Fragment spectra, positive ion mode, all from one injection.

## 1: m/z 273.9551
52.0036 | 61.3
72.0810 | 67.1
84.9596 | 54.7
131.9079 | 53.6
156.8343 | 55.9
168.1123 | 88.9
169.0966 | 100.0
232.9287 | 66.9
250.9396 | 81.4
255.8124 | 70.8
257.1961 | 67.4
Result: Likely inorganic or metal-containing ion. This scan alone may not settle the call. Estimated probability 0.78. Elutes at 620 s. Collision energy 30.

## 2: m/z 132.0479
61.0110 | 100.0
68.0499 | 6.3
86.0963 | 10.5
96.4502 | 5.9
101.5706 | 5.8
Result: The ion is C5H10NOS+. Estimated probability 1.00. Elutes at 620 s. Collision energy 30.
Assigned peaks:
  61.0110 C2H5S+ (loss of C3H5NO)
  68.0499 C4H6N+ (loss of CH4OS)

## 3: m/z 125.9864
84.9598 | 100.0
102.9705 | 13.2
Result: Likely calcium adduct ion: CaC3H4NO2+. Estimated probability 0.65. Elutes at 621 s. Collision energy 30.

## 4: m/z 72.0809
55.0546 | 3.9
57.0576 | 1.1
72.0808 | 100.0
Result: The ion is C4H10N+. Possibly formed in the source. Estimated probability 1.00. Elutes at 621 s. Collision energy 30.
Assigned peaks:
  55.0546 C4H7+ (loss of NH3)
  72.0808 C4H10N+ (precursor)

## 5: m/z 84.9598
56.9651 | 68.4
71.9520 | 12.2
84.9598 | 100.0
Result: Likely inorganic or metal-containing ion. Estimated probability 0.80. Elutes at 621 s. Collision energy 30.

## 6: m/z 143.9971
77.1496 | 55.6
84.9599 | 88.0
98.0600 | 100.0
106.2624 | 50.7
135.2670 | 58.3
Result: Likely inorganic or metal-containing ion. This scan alone may not settle the call. Estimated probability 0.78. Elutes at 622 s. Collision energy 30.

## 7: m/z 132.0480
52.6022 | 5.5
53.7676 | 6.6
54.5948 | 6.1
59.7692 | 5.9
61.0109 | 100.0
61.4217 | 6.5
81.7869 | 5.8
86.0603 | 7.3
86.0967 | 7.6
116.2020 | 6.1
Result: The ion is C5H10NOS+. Estimated probability 1.00. Elutes at 624 s. Collision energy 30.
Assigned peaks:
  61.0109 C2H5S+ (loss of C3H5NO)
  86.0603 C4H8NO+ (loss of CH2S)

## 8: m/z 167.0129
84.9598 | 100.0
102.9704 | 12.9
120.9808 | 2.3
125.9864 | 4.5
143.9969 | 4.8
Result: Likely inorganic or metal-containing ion. Estimated probability 0.80. Elutes at 624 s. Collision energy 30.

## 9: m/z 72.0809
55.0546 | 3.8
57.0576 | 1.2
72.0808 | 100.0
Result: The ion is C4H10N+. Possibly formed in the source. Estimated probability 1.00. Elutes at 624 s. Collision energy 30.
Assigned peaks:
  55.0546 C4H7+ (loss of NH3)
  72.0808 C4H10N+ (precursor)

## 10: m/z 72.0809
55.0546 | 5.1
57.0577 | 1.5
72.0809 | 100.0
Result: The ion is C4H10N+. Possibly formed in the source. Estimated probability 1.00. Elutes at 628 s. Collision energy 30.
Assigned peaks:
  55.0546 C4H7+ (loss of NH3)
  72.0809 C4H10N+ (precursor)

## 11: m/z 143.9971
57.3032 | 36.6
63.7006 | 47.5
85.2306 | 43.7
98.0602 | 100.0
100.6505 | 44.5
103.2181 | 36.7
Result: Likely inorganic or metal-containing ion. This scan alone may not settle the call. Estimated probability 0.78. Elutes at 629 s. Collision energy 30.

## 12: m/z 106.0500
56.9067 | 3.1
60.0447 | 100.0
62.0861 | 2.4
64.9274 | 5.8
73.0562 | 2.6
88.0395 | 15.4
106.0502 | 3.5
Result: Tentatively SERINE, NC(CO)C(=O)O (C3H7NO3, [M+H]+). Class: Carboxylic acids and derivatives. Estimated probability 0.62. Elutes at 631 s. Collision energy 30.
Assigned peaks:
  60.0447 C2H6NO+ (loss of CH2O2)
  88.0395 C3H6NO2+ (loss of H2O)
  106.0502 C3H8NO3+ (precursor)
Structure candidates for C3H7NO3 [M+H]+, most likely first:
  62% SERINE, NC(CO)C(=O)O
  38% none of these

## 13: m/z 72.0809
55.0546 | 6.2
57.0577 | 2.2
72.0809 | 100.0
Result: The ion is C4H10N+. Possibly formed in the source. Estimated probability 1.00. Elutes at 631 s. Collision energy 30.
Assigned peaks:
  55.0546 C4H7+ (loss of NH3)
  72.0809 C4H10N+ (precursor)

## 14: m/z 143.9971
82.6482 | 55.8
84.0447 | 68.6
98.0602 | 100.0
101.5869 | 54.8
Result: Likely inorganic or metal-containing ion. This scan alone may not settle the call. Estimated probability 0.78. Elutes at 632 s. Collision energy 30.

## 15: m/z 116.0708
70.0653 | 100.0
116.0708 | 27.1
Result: Likely Proline, O=C(O)C1CCCN1 (C5H9NO2, [M+H]+). Class: Carboxylic acids and derivatives. This scan alone may not settle the call. Estimated probability 0.86. Elutes at 633 s. Collision energy 30.
Assigned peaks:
  70.0653 C4H8N+ pyrrolinium (proline/pyrrolidine immonium)
  116.0708 C5H10NO2+ (precursor)
Structure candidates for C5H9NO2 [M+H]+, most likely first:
  86% Proline, O=C(O)C1CCCN1
  14% none of these

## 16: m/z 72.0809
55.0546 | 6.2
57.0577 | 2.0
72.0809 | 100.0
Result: The ion is C4H10N+. Possibly formed in the source. Estimated probability 1.00. Elutes at 635 s. Collision energy 30.
Assigned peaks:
  55.0546 C4H7+ (loss of NH3)
  72.0809 C4H10N+ (precursor)

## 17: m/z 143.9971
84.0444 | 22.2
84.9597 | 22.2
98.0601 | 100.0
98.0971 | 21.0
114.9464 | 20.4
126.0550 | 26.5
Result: Likely inorganic or metal-containing ion. This scan alone may not settle the call. Estimated probability 0.78. Elutes at 636 s. Collision energy 30.

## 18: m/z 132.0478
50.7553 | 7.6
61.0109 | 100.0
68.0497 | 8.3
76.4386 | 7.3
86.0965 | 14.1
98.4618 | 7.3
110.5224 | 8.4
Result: The ion is C5H10NOS+. Estimated probability 1.00. Elutes at 638 s. Collision energy 30.
Assigned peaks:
  61.0109 C2H5S+ (loss of C3H5NO)
  68.0497 C4H6N+ (loss of CH4OS)

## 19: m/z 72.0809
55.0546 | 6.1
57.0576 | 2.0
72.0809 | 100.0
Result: The ion is C4H10N+. Possibly formed in the source. Estimated probability 1.00. Elutes at 639 s. Collision energy 30.
Assigned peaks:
  55.0546 C4H7+ (loss of NH3)
  72.0809 C4H10N+ (precursor)

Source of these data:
Source: Arabidopsis thaliana
Instrument: Thermo Q Exactive HF hybrid Orbitrap
Method: HILIC amide, positive mode
Material: plant tissue
Dataset: Arabidopsis Nit1 knockout metabolomics
Accession: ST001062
